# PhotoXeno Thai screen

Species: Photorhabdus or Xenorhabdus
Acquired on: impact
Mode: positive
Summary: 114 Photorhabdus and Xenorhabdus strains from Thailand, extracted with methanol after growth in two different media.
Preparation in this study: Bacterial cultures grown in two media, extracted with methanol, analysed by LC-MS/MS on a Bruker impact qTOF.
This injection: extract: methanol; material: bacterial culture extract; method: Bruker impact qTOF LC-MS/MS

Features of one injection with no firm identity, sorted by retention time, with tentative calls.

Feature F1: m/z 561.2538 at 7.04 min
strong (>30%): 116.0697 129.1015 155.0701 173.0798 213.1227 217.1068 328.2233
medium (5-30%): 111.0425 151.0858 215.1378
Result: Fragments with one fitting formula: 116.0697 C5H10NO2+. Formula: undetermined. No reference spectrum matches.

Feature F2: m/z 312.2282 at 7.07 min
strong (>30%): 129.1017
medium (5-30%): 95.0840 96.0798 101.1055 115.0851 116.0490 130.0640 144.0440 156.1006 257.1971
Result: Fragments with one fitting formula: 115.0851 C5H11N2O+, 101.1055 C5H13N2+. Formula: undetermined. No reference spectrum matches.

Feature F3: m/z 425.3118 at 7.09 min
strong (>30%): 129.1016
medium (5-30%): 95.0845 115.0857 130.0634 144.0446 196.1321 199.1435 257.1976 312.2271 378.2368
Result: Fragments with one fitting formula: 115.0857 C5H11N2O+. Formula: undetermined. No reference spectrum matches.

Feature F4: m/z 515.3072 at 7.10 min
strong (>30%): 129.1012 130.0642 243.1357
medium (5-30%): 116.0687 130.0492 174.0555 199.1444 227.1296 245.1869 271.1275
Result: Fragments with one fitting formula: 116.0687 C5H10NO2+. Ranked ion formulas (unconfirmed): C29H43N2O6+ (score 0.14, explains 92%). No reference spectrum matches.

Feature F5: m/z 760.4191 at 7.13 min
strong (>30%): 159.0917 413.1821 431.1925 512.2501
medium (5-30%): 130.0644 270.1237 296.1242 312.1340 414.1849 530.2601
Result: Ion C37H58N7O10+, likely [M+H]+ of C37H57N7O10; structure open.
Annotated peaks: 159.0917 C10H11N2+; 130.0644 C9H8N+

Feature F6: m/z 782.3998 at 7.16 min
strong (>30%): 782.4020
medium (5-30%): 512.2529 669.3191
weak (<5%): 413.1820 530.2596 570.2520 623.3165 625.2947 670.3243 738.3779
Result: Best ion formula, uncertain: C37H57N7NaO10+.

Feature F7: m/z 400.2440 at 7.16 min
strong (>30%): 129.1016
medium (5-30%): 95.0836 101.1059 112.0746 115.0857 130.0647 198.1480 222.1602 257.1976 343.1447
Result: Fragments with one fitting formula: 115.0857 C5H11N2O+, 101.1059 C5H13N2+. Formula: undetermined. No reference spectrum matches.

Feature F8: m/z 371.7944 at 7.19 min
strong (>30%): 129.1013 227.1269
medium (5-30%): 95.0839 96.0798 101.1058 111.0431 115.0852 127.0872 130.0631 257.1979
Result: Fragments with one fitting formula: 115.0852 C5H11N2O+, 101.1058 C5H13N2+. Formula: undetermined. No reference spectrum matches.

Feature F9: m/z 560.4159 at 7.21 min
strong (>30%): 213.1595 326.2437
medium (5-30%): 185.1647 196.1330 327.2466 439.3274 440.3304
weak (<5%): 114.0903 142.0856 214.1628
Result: Tentatively CNC(C(=O)NC(C(=O)N(C)C(C(=O)N(C)C(C(=O)NCCc1ccccc1)C(C)C)C(C)C)C(C)C)C(C)C or a related isomer (C31H53N5O4, [M+H]+).
Annotated peaks: 213.1595 C11H21N2O2+; 196.1330 C11H18NO2+; 185.1647 C10H21N2O+; 142.0856 C7H12NO2+
Chance of each structure for C31H53N5O4 [M+H]+: CNC(C(=O)NC(C(=O)N(C)C(C(=O)N(C)C(C(=O)NCCc1ccccc1)C(C)C)C(C)C)C(C)C)C(C)C: 0.55; CC(C)C(N)C(=O)N(C)C(C(=O)N(C)C(C(=O)N(C)C(C(=O)NCCc1ccccc1)C(C)C)C(C)C)C(C)C (in silico): 0.04; not listed: 0.41

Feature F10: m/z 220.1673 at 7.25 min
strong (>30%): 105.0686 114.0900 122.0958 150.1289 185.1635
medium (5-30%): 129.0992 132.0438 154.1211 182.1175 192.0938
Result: Best ion formula, uncertain: C14H22NO+.

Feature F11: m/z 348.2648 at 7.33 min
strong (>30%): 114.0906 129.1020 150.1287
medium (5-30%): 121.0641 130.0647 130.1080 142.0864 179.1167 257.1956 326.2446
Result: Fragments with one fitting formula: 150.1287 C10H16N+. Formula: undetermined. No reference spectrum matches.

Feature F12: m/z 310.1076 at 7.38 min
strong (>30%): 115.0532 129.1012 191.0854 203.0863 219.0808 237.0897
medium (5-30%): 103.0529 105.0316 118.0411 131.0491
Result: Formula: undetermined. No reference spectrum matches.

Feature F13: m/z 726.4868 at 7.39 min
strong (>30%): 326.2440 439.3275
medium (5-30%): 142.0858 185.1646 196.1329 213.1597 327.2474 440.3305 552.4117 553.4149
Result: Ion C39H64N7O6+, likely [M+H]+ of C39H63N7O6; structure open.
Annotated peaks: 213.1597 C11H21N2O2+; 196.1329 C11H18NO2+; 185.1646 C10H21N2O+; 142.0858 C7H12NO2+
Chance of each structure for C39H63N7O6 [M+H]+: CNC(C(=O)NC(C(=O)N(C)C(C(=O)N(C)C(C(=O)N(C)C(C(=O)NCC(=O)c1c[nH]c2ccccc12)C(C)C)C(C)C)C(C)C)C(C)C)C(C)C (in silico): 0.15; CC(C)C(N)C(=O)N(C)C(C(=O)N(C)C(C(=O)N(C)C(C(=O)N(C)C(C(=O)NCC(=O)c1c[nH]c2ccccc12)C(C)C)C(C)C)C(C)C)C(C)C (in silico): 0.03; not listed: 0.82

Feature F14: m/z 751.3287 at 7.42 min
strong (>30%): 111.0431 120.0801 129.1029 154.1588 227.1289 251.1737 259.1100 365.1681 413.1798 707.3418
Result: Precursor loses CO2 to 707.3418. Fragments with one fitting formula: 154.1588 C10H20N+. Formula: undetermined. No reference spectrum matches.

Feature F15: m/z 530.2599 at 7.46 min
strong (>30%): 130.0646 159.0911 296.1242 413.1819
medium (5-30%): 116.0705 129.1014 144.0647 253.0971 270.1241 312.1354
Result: Fragments with one fitting formula: 116.0705 C5H10NO2+. Formula: undetermined. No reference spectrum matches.

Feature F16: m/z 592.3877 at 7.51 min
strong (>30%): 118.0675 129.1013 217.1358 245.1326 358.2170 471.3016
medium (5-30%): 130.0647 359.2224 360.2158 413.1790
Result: Best ion formula, uncertain: C31H54N5O4S+.
Annotated peaks: 217.1358 C10H21N2OS+; 130.0647 C9H8N+; 118.0675 C5H12NS+
Chance of each structure for C31H53N5O4S [M+H]+: CSCCC(C(=O)N(C)C(C(=O)N(C)C(C(=O)NCCc1ccccc1)C(C)C)C(C)C)N(C)C(=O)C(N)C(C)C: 0.17; not listed: 0.83

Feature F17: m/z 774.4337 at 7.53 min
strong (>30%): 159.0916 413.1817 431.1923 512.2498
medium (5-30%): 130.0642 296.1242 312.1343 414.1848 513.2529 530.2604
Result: Ion C38H60N7O10+, likely [M+H]+ of C38H59N7O10; structure open.
Annotated peaks: 530.2604 C26H36N5O7+; 159.0916 C10H11N2+; 130.0642 C9H8N+

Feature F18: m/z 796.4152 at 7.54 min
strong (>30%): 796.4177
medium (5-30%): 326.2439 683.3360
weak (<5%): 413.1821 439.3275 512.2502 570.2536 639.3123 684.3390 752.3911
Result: Ion C38H59N7NaO10+, likely [M+Na]+ of C38H59N7O10; structure open. Another ion of the same compound would help confirm this.

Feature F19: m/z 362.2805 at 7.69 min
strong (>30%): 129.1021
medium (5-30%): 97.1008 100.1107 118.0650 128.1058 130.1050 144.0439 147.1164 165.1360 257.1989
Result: Fragments with one fitting formula: 147.1164 C11H15+, 100.1107 C6H14N+, 97.1008 C7H13+. Formula: undetermined. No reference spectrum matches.

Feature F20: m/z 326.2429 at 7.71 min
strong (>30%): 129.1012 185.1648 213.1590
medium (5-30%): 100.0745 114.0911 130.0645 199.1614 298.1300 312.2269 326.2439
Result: Ranked ion formulas (unconfirmed): C17H32N3O3+ (score 0.13, explains 78%). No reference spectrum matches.

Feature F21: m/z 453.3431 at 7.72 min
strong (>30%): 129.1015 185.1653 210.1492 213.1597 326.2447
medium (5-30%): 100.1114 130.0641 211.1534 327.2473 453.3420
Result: Best ion formula, uncertain: C24H45N4O4+.
Annotated peaks: 453.3420 C24H45N4O4+ (precursor); 213.1597 C11H21N2O2+; 210.1492 C12H20NO2+; 185.1653 C10H21N2O+; 130.0641 C9H8N+; 100.1114 C6H14N+

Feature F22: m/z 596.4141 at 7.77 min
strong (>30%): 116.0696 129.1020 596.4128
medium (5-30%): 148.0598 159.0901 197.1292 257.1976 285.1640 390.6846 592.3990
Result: Ion C32H55N5NaO4+, likely [M+Na]+ of C32H55N5O4; structure open. Another ion of the same compound would help confirm this.
Annotated peaks: 596.4128 C32H55N5NaO4+ (precursor); 116.0696 C5H10NO2+

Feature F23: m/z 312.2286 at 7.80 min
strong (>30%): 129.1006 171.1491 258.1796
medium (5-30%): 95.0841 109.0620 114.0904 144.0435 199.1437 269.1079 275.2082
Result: Formula: undetermined. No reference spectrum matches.

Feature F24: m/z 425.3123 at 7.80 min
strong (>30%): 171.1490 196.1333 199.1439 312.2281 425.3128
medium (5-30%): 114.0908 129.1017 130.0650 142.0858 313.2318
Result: Ranked ion formulas (unconfirmed): C27H41N2O2+ (score 0.36, explains 86%). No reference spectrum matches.

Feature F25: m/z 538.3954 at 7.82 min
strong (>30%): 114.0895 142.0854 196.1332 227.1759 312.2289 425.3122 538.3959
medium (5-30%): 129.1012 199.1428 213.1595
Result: Best ion formula, uncertain: C28H52N5O5+.
Annotated peaks: 538.3959 C28H52N5O5+ (precursor); 312.2289 C16H30N3O3+; 213.1595 C11H21N2O2+; 199.1428 C10H19N2O2+; 196.1332 C11H18NO2+; 142.0854 C7H12NO2+; 114.0895 C6H12NO+

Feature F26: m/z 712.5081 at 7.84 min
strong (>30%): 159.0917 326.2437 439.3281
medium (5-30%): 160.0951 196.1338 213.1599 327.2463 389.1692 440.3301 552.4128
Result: Ion C39H66N7O5+, likely [M+H]+ of C39H65N7O5; structure open. Class: Carboxylic acids and derivatives. This scan alone may not settle the call.
Annotated peaks: 213.1599 C11H21N2O2+; 196.1338 C11H18NO2+; 159.0917 C10H11N2+
Chance of each structure for C39H65N7O5 [M+H]+: Rhabdopeptide J, CNC(C(=O)NC(C(=O)N(C)C(C(=O)N(C)C(C(=O)N(C)C(C(=O)NCCc1c[nH]c2ccccc12)C(C)C)C(C)C)C(C)C)C(C)C)C(C)C: 0.27; not listed: 0.73

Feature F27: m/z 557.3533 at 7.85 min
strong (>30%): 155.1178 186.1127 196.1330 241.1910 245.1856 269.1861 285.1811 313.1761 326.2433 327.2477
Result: Ion C27H49N4O8+, likely [M+H]+ of C27H48N4O8; structure open.
Annotated peaks: 327.2477 C19H35O4+; 326.2433 C17H32N3O3+; 313.1761 C15H25N2O5+; 245.1856 C12H25N2O3+; 196.1330 C11H18NO2+; 186.1127 C9H16NO3+; 155.1178 C8H15N2O+

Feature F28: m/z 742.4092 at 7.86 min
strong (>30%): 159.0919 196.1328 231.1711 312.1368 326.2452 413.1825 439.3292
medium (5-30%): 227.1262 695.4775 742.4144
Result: Best ion formula, uncertain: C37H56N7O9+. This scan alone may not settle the call.
Annotated peaks: 742.4144 C37H56N7O9+ (precursor); 196.1328 C11H18NO2+; 159.0919 C10H11N2+

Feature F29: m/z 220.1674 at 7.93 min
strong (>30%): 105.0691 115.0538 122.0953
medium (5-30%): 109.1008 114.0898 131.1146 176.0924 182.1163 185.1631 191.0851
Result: Ranked ion formulas (unconfirmed): C14H22NO+ (score 0.35, explains 43%). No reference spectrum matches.

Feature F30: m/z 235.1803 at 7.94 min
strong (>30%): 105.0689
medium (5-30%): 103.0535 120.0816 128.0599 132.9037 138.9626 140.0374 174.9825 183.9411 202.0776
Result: Ranked ion formulas (unconfirmed): C14H23N2O+ (score 0.15, explains 36%). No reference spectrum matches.

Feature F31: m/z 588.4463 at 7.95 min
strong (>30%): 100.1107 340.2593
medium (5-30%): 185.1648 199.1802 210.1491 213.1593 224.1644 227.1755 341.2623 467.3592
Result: Tentatively CNC(C(=O)N(C)C(C(=O)N(C)C(C(=O)N(C)C(CC(C)C)C(=O)NCCc1ccccc1)C(C)C)C(C)C)C(C)C or a related isomer (C33H57N5O4, [M+H]+).
Annotated peaks: 224.1644 C13H22NO2+; 213.1593 C11H21N2O2+; 210.1491 C12H20NO2+; 199.1802 C11H23N2O+; 185.1648 C10H21N2O+; 100.1107 C6H14N+

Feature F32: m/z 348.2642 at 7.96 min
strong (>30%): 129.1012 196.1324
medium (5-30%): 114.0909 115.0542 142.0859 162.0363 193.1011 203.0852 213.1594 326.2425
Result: Formula: undetermined. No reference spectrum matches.

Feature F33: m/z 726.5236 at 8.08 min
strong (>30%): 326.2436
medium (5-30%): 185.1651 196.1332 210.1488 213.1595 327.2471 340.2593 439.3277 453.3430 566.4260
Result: Ion C40H68N7O5+, likely [M+H]+ of C40H67N7O5; structure open.
Annotated peaks: 213.1595 C11H21N2O2+; 210.1488 C12H20NO2+; 196.1332 C11H18NO2+; 185.1651 C10H21N2O+

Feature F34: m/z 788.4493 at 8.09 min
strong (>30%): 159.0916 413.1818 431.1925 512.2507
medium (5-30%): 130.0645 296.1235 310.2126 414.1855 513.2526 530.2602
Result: Ion C39H62N7O10+, likely [M+H]+ of C39H61N7O10; structure open.
Annotated peaks: 530.2602 C26H36N5O7+; 159.0916 C10H11N2+; 130.0645 C9H8N+
